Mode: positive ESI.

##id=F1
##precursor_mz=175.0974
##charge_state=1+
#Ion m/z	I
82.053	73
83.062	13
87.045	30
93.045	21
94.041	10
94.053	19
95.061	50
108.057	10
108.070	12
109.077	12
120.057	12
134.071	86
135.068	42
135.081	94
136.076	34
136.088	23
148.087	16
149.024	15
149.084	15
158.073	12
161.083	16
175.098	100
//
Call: Ion formula probably C9H11N4+. This ion alone may not settle the call. Eluted at 7.3 min.
Peaks:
- m/z 93.045 C5H5N2+ (C4H6N2 lost)
- m/z 94.053 C5H6N2+•
- m/z 95.061 C5H7N2+ (C4H4N2 lost)
- m/z 108.070 C6H8N2+•
- m/z 120.057 C6H6N3+ (C3H5N lost)
- m/z 134.071 C7H8N3+ (C2H3N lost)
- m/z 136.088 C7H10N3+ (C2HN lost)
- m/z 148.087 C8H10N3+ (HCN lost)
- m/z 161.083 C8H9N4+ (CH2 lost)
- m/z 175.098 C9H11N4+ precursor

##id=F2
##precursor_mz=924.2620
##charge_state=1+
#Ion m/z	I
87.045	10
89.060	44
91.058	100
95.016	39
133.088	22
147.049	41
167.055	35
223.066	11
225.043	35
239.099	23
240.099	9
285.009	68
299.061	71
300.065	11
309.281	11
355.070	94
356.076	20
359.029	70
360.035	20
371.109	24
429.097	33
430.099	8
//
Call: Reads as siloxane background ion. Eluted at 7.5 min.

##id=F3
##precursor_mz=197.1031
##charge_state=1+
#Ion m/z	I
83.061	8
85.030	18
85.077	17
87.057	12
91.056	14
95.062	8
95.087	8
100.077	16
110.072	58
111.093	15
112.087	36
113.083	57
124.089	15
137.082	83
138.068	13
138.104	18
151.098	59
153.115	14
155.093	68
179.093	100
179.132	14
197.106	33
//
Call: Ion C8H13N4O2+, likely [M+H]+ of C8H12N4O2; structure open. Eluted at 7.6 min.
Peaks:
- m/z 83.061 C4H7N2+ (C4H6N2O2 lost)
- m/z 85.077 C4H9N2+ (C4H4N2O2 lost)
- m/z 87.057 C3H7N2O+ (C5H6N2O lost)
- m/z 95.062 C5H7N2+ (C3H6N2O2 lost)
- m/z 110.072 C5H8N3+ (C3H5NO2 lost)
- m/z 112.087 C5H10N3+ (C3H3NO2 lost)
- m/z 113.083 C4H9N4+ (C4H4O2 lost)
- m/z 137.082 C6H9N4+ (C2H4O2 lost)
- m/z 138.104 C7H12N3+ (CHNO2 lost)
- m/z 151.098 C7H11N4+ (CH2O2 lost)
- m/z 155.093 C6H11N4O+ (C2H2O lost)
- m/z 179.093 C8H11N4O+ (H2O lost)
- m/z 197.106 C8H13N4O2+ precursor

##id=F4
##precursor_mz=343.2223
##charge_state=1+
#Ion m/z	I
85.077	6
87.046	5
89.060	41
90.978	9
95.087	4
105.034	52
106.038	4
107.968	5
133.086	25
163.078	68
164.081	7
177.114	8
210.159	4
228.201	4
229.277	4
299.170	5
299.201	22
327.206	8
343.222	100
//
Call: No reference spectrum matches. No formula scored well. By mass alone: 95.087 C7H11+, 89.060 C4H9O2+. Eluted at 7.6 min.

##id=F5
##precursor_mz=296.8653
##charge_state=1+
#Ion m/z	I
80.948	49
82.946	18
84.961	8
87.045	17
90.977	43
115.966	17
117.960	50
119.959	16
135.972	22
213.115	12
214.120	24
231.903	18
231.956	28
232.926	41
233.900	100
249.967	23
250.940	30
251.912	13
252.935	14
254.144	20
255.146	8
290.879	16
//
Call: Ion formula probably C8H3BrNaO2S2+. Some main peaks are unassigned, so the spectrum may be mixed. Eluted at 7.8 min.

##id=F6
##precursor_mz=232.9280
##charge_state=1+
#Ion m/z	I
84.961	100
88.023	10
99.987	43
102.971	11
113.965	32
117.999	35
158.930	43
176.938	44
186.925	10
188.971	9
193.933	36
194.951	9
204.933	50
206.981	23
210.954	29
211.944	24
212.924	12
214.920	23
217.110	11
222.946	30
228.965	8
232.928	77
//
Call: Reads as inorganic or metal-containing ion. Eluted at 8.1 min.

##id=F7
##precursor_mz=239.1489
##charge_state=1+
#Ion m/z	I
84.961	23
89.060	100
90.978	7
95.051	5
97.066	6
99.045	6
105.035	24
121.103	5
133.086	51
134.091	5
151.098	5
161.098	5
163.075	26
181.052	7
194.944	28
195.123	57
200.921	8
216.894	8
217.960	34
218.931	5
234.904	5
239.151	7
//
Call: Likely pentaethylene glycol, OCCOCCOCCOCCOCCO or a close isomer (C10H22O6, [M+H]+). Class: Organooxygen compounds. Eluted at 8.2 min.
Chance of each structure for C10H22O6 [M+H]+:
- pentaethylene glycol, OCCOCCOCCOCCOCCO 37%
- other 63%
Peaks:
- m/z 89.060 C4H9O2+ (C6H14O4 lost)
- m/z 97.066 C6H9O+ (C4H14O5 lost)
- m/z 99.045 C5H7O2+ (C5H16O4 lost)
- m/z 133.086 C6H13O3+ (C4H10O3 lost)
- m/z 195.123 C8H19O5+ (C2H4O lost)
- m/z 239.151 C10H23O6+ precursor

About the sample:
Source given for the study: environmental samples
MS platform: Q-Exactive
Preparation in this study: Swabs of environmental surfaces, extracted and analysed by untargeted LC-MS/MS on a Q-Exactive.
Material: environmental swab
Setting: human habitat
Dataset: MS Human Habitat Group 2
Tags: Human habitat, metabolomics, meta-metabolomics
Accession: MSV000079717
